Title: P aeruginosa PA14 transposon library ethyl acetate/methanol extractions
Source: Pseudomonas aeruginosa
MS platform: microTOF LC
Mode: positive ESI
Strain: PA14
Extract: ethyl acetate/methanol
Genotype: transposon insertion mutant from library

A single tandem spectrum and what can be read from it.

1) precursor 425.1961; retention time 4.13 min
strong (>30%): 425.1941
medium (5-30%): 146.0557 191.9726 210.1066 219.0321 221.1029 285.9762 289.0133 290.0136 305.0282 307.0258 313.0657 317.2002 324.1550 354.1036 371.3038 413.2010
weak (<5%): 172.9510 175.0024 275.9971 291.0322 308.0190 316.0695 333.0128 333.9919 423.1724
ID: Ion C20H34NaO6S+, likely [M+Na]+ of C20H34O6S; structure open.
